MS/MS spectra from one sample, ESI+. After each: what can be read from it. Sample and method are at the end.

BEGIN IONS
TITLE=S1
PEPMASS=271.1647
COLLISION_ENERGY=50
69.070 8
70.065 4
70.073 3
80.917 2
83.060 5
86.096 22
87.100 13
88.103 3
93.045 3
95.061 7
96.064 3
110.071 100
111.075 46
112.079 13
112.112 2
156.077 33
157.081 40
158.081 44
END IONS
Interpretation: Fragments with one fitting formula: 158.081 C7H12NO3+, 110.071 C5H8N3+, 95.061 C5H7N2+, 86.096 C5H12N+, 83.060 C4H7N2+, 69.070 C5H9+. Retention 10.4 min.

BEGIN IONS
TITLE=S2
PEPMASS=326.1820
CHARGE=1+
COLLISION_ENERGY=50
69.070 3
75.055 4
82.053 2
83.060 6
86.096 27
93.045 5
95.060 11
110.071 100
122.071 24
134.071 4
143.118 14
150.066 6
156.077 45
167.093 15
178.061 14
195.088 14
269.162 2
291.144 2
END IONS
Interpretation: Tentatively CCC(C)C(NC(=O)CN)C(=O)NC(Cc1cnc[nH]1)C(=O)O or a related isomer (C14H23N5O4, [M+H]+). (p = 0.52). Retention 10.4 min.
Fragment ions: 195.088: C8H11N4O2+; 178.061: C8H8N3O2+; 167.093: C7H11N4O+; 156.077: C6H10N3O2+; 150.066: C7H8N3O+; 143.118: C7H15N2O+; 122.071: C6H8N3+; 110.071: C5H8N3+; 95.060: C5H7N2+; 93.045: C5H5N2+; 86.096: C5H12N+; 83.060: C4H7N2+; 75.055: C2H7N2O+
Candidates for C14H23N5O4 [M+H]+, with the chance of each: CCC(C)C(NC(=O)CN)C(=O)NC(Cc1cnc[nH]1)C(=O)O, p=0.38; CC(C)CC(NC(=O)CN)C(=O)NC(Cc1cnc[nH]1)C(=O)O, p=0.05; not listed, p=0.57

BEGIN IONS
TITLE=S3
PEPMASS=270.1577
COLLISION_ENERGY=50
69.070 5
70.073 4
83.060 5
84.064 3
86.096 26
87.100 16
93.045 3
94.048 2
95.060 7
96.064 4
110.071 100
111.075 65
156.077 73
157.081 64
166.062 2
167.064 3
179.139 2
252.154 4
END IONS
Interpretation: Fragments with one fitting formula: 156.077 C6H10N3O2+, 110.071 C5H8N3+, 95.060 C5H7N2+, 86.096 C5H12N+, 83.060 C4H7N2+, 69.070 C5H9+. The spectrum may be mixed. Retention 10.4 min.

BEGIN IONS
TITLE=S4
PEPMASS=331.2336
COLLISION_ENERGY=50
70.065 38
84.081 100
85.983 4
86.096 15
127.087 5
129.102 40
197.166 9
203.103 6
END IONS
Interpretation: Tentatively Lys-Leu-Ala, CC(C)CC(NC(=O)C(N)CCCCN)C(=O)NC(C)C(=O)O or a related isomer (C15H30N4O4, [M+H]+). (p = 0.51). Retention 10.4 min.
Fragment ions: 203.103: C8H15N2O4+; 129.102: C6H13N2O+; 127.087: C6H11N2O+; 86.096: C5H12N+; 84.081: C5H10N+; 70.065: C4H8N+
Candidates for C15H30N4O4 [M+H]+, with the chance of each: Lys-Ile-Ala, CCC(C)C(NC(=O)C(N)CCCCN)C(=O)NC(C)C(=O)O, p=0.18; Lys-Leu-Ala, CC(C)CC(NC(=O)C(N)CCCCN)C(=O)NC(C)C(=O)O, p=0.04; not listed, p=0.78

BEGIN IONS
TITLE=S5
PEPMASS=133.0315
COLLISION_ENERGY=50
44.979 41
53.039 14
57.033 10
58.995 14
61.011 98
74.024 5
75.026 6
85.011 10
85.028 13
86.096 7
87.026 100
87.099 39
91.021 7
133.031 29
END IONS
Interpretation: C5H9O2S+; most likely C5H8O2S as [M+H]+. No structure assigned. (p = 0.73) The spectrum may be mixed. Retention 10.4 min.
Fragment ions: 133.031: precursor; 91.021: C3H7OS+; 87.026: C4H7S+; 85.028: C4H5O2+; 85.011: C4H5S+; 75.026: C3H7S+; 61.011: C2H5S+; 58.995: C2H3S+; 57.033: C3H5O+; 53.039: C4H5+; 44.979: CHS+
Candidates for C5H8O2S [M+H]+, with the chance of each: 3-methylsulfanyloxolan-2-one, CSC1CCOC1=O, p=0.19; not listed, p=0.81

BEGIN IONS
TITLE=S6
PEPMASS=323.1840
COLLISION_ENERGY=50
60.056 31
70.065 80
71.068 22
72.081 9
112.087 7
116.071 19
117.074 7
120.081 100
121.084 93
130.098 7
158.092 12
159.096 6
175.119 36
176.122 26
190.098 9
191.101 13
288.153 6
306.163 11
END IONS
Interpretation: Fragments with one fitting formula: 158.092 C6H12N3O2+, 130.098 C5H12N3O+, 120.081 C8H10N+, 116.071 C5H10NO2+, 112.087 C5H10N3+, 72.081 C4H10N+, 70.065 C4H8N+. The spectrum may be mixed. Retention 10.4 min.

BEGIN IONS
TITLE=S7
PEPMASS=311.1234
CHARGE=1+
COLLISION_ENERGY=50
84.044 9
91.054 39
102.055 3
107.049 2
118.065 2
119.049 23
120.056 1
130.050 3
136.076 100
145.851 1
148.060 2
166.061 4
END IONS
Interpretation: Likely tyrosylglutamic acid, NC(Cc1ccc(O)cc1)C(=O)NC(CCC(=O)O)C(=O)O or a close isomer (C14H18N2O6, [M+H]+). Class: Carboxylic acids and derivatives. (p = 0.77). Retention 10.4 min.
Fragment ions: 136.076: C8H10NO+; 119.049: C8H7O+; 91.054: C7H7+; 84.044: C4H6NO+
Candidates for C14H18N2O6 [M+H]+, with the chance of each: tyrosylglutamic acid, NC(Cc1ccc(O)cc1)C(=O)NC(CCC(=O)O)C(=O)O, p=0.77; not listed, p=0.23

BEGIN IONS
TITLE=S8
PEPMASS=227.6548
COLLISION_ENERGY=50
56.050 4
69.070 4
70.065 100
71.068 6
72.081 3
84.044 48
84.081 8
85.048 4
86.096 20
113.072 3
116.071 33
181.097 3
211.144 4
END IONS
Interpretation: Not annotated. Retention 10.4 min.

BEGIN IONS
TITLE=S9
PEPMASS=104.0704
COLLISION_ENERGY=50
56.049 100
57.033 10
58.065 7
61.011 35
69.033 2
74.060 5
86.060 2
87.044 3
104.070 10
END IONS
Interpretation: C4H10NO2+; most likely C4H9NO2 as [M+H]+. No structure assigned. (p = 0.86). Retention 10.4 min.
Fragment ions: 104.070: precursor; 74.060: C3H8NO+; 58.065: C3H8N+; 57.033: C3H5O+; 56.049: C3H6N+
Candidates for C4H9NO2 [M+H]+, with the chance of each: (3-aminooxetan-3-yl)methanol, NC1(CO)COC1, p=0.11; not listed, p=0.89

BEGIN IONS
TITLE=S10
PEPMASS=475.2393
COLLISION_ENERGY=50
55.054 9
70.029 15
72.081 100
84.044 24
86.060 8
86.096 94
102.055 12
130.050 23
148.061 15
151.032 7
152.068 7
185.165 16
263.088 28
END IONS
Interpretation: Fragments with one fitting formula: 130.050 C5H8NO3+, 102.055 C4H8NO2+, 86.096 C5H12N+, 86.060 C4H8NO+, 84.044 C4H6NO+, 72.081 C4H10N+, 70.029 C3H4NO+, 55.054 C4H7+. Retention 10.4 min.

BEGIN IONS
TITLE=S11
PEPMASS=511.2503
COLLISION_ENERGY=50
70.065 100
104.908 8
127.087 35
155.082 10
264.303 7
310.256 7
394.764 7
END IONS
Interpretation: Tentatively CC(NC(=O)C1CCCN1C(=O)CNC(=O)C1CC(O)CN1C(=O)C1CCCN1C(=O)CN)C(=O)O or a related isomer (C22H34N6O8, [M+H]+). Class: Polypeptides. (p = 0.51) The spectrum may be mixed. Retention 10.4 min.
Fragment ions: 155.082: C7H11N2O2+; 127.087: C6H11N2O+; 70.065: C4H8N+
Candidates for C22H34N6O8 [M+H]+, with the chance of each: CC(NC(=O)C1CCCN1C(=O)CNC(=O)C1CC(O)CN1C(=O)C1CCCN1C(=O)CN)C(=O)O, p=0.51; not listed, p=0.49

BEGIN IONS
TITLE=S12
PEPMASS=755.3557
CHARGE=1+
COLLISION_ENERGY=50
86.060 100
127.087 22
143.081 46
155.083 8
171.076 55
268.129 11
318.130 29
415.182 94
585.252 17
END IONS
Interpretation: Fragments with one fitting formula: 171.076 C7H11N2O3+, 143.081 C6H11N2O2+, 127.087 C6H11N2O+, 86.060 C4H8NO+. Retention 10.4 min.

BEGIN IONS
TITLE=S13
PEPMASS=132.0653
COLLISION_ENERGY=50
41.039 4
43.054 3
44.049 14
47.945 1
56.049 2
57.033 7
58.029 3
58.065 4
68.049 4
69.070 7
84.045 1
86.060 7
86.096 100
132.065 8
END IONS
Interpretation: Composition C5H10NO3+; not identified further. Much of the strong signal is not assigned to this ion. The spectrum may be mixed. Retention 10.4 min.

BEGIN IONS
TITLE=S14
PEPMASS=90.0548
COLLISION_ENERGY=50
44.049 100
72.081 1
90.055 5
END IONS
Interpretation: [M+H]+ of C3H7NO2; best candidate, uncertain: Alanine, CC(N)C(=O)O. (p = 0.51). Retention 10.4 min.
Fragment ions: 90.055: precursor; 44.049: C2H6N+
Candidates for C3H7NO2 [M+H]+, with the chance of each: Alanine, CC(N)C(=O)O, p=0.51; Sarcosine, CNCC(=O)O, p=0.13; not listed, p=0.36

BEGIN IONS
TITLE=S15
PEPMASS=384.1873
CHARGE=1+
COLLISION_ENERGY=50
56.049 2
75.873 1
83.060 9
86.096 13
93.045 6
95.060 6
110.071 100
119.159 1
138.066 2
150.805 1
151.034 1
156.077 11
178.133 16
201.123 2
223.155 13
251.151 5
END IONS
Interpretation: Tentatively CC(C)CC(NC(=O)C(N)Cc1cnc[nH]1)C(=O)NC(CC(=O)O)C(=O)O or a related isomer (C16H25N5O6, [M+H]+). Class: Polypeptides. (p = 0.52). Retention 10.4 min.
Fragment ions: 251.151: C12H19N4O2+; 223.155: C11H19N4O+; 178.133: C10H16N3+; 156.077: C6H10N3O2+; 110.071: C5H8N3+; 95.060: C5H7N2+; 93.045: C5H5N2+; 86.096: C5H12N+; 83.060: C4H7N2+
Candidates for C16H25N5O6 [M+H]+, with the chance of each: CC(C)CC(NC(=O)C(N)Cc1cnc[nH]1)C(=O)NC(CC(=O)O)C(=O)O, p=0.11; CCC(C)C(NC(=O)C(N)Cc1cnc[nH]1)C(=O)NC(CC(=O)O)C(=O)O, p=0.06; not listed, p=0.83

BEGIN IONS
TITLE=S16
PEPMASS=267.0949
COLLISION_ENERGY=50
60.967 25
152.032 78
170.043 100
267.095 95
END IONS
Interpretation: Best ion formula, uncertain: C10H16N2NaO5+. Class: Carboxylic acids and derivatives. (p = 0.83). Retention 10.4 min.
Fragment ions: 267.095: precursor; 170.043: C5H9NNaO4+; 152.032: C5H7NNaO3+
Candidates for C10H16N2O5 [M+Na]+, with the chance of each: 2-(cyclobutylcarbamoylamino)pentanedioic acid, O=C(O)CCC(NC(=O)NC1CCC1)C(=O)O, p=0.10; not listed, p=0.90

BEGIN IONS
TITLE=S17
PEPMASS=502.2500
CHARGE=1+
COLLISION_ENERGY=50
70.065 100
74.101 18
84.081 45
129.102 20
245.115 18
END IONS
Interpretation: Best ion formula, uncertain: C21H36N5O9+. (p = 0.57). Retention 10.4 min.
Fragment ions: 245.115: C13H15N3O2+•; 129.102: C6H13N2O+; 84.081: C5H10N+; 70.065: C4H8N+

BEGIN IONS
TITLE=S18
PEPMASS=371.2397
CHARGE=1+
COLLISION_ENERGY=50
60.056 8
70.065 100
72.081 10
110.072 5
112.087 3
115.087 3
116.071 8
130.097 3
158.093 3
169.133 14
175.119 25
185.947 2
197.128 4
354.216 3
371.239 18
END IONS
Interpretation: Tentatively prolylvalylarginine, CC(C)C(NC(=O)C1CCCN1)C(=O)NC(CCCN=C(N)N)C(=O)O or a related isomer (C16H30N6O4, [M+H]+). Class: Polypeptides. (p = 0.66). Retention 10.4 min.
Fragment ions: 371.239: precursor; 175.119: C6H15N4O2+; 169.133: C9H17N2O+; 116.071: C5H10NO2+; 110.072: C5H8N3+; 72.081: C4H10N+; 70.065: C4H8N+
Candidates for C16H30N6O4 [M+H]+, with the chance of each: prolylvalylarginine, CC(C)C(NC(=O)C1CCCN1)C(=O)NC(CCCN=C(N)N)C(=O)O, p=0.66; not listed, p=0.34

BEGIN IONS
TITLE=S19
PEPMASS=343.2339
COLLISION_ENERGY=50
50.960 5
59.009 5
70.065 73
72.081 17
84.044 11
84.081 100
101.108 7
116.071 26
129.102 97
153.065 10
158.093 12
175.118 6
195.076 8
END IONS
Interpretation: Tentatively Lys-Val-Pro, CC(C)C(NC(=O)C(N)CCCCN)C(=O)N1CCCC1C(=O)O or a related isomer (C16H30N4O4, [M+H]+). Class: Carboxylic acids and derivatives. (p = 0.50). Retention 10.4 min.
Fragment ions: 158.093: C6H12N3O2+; 153.065: C7H9N2O2+; 129.102: C6H13N2O+; 116.071: C5H10NO2+; 101.108: C5H13N2+; 84.081: C5H10N+; 84.044: C4H6NO+; 72.081: C4H10N+; 70.065: C4H8N+
Candidates for C16H30N4O4 [M+H]+, with the chance of each: Lys-Val-Pro, CC(C)C(NC(=O)C(N)CCCCN)C(=O)N1CCCC1C(=O)O, p=0.38; Val-Lys-Pro, CC(C)C(N)C(=O)NC(CCCCN)C(=O)N1CCCC1C(=O)O, p=0.03; not listed, p=0.59

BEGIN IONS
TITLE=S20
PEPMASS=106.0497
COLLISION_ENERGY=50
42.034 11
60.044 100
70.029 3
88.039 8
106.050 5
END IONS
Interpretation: Likely SERINE, NC(CO)C(=O)O (C3H7NO3, [M+H]+). Class: Carboxylic acids and derivatives. (p = 0.72). Retention 10.4 min.
Fragment ions: 106.050: precursor; 88.039: C3H6NO2+; 60.044: C2H6NO+; 42.034: C2H4N+
Candidates for C3H7NO3 [M+H]+, with the chance of each: SERINE, NC(CO)C(=O)O, p=0.72; not listed, p=0.28

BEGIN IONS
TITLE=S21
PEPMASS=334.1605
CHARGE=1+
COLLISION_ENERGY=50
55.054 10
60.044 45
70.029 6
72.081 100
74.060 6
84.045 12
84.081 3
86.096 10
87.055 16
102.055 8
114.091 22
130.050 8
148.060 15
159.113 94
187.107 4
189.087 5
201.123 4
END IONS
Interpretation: Tentatively Ser-Val-Glu, CC(C)C(NC(=O)C(N)CO)C(=O)NC(CCC(=O)O)C(=O)O or a related isomer (C13H23N3O7, [M+H]+). Class: Polypeptides. (p = 0.58). Retention 10.4 min.
Fragment ions: 189.087: C7H13N2O4+; 187.107: C8H15N2O3+; 159.113: C7H15N2O2+; 148.060: C5H10NO4+; 130.050: C5H8NO3+; 114.091: C6H12NO+; 102.055: C4H8NO2+; 87.055: C3H7N2O+; 86.096: C5H12N+; 84.045: C4H6NO+; 74.060: C3H8NO+; 72.081: C4H10N+; 70.029: C3H4NO+; 60.044: C2H6NO+; 55.054: C4H7+
Candidates for C13H23N3O7 [M+H]+, with the chance of each: Ser-Val-Glu, CC(C)C(NC(=O)C(N)CO)C(=O)NC(CCC(=O)O)C(=O)O, p=0.58; not listed, p=0.42

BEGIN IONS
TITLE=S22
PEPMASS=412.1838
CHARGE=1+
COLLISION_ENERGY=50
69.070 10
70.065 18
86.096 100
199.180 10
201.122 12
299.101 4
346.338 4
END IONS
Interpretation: Best ion formula, uncertain: C15H31N3O8P+. (p = 0.68). Retention 10.4 min.
Fragment ions: 201.122: C9H17N2O3+; 199.180: C11H23N2O+; 86.096: C5H12N+; 70.065: C4H8N+; 69.070: C5H9+

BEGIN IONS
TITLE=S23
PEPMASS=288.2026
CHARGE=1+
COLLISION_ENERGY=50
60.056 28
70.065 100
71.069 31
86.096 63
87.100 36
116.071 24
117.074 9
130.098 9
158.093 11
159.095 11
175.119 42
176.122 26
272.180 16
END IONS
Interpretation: Tentatively isoleucylarginine, CCC(C)C(N)C(=O)NC(CCCN=C(N)N)C(=O)O or a related isomer (C12H25N5O3, [M+H]+). (p = 0.51). Retention 10.4 min.
Fragment ions: 175.119: C6H15N4O2+; 158.093: C6H12N3O2+; 130.098: C5H12N3O+; 116.071: C5H10NO2+; 86.096: C5H12N+; 70.065: C4H8N+

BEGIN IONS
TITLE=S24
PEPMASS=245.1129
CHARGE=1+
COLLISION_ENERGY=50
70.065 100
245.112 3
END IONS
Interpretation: C10H17N2O5+; most likely C10H16N2O5 as [M+H]+. No structure assigned. A better scan would help confirm this. (p = 0.74). Retention 10.4 min.
Fragment ions: 245.112: precursor; 70.065: C4H8N+
Candidates, with the chance of each: Prolylglutamic acid, O=C(O)CCC(NC(=O)C1CCCN1)C(=O)O as [M+H]+, p=0.25; CC(CO)C(N)C(=O)NC(CCC(=O)O)C(=O)O as [M+H-H2O]+ (in silico), p=0.03; not listed, p=0.72

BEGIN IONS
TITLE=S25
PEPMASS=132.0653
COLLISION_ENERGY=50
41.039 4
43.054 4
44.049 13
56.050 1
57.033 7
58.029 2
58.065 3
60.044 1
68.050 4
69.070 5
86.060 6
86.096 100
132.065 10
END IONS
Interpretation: Composition C5H10NO3+; not identified further. Much of the strong signal is not assigned to this ion. The spectrum may be mixed. Retention 10.3 min.

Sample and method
Organism: Escherichia coli
Instrument: Thermo Orbitrap Exploris 240
Sample: strain: clinical isolate; treatment: untreated growth control; time: 0 h; material: culture supernatant
Dataset: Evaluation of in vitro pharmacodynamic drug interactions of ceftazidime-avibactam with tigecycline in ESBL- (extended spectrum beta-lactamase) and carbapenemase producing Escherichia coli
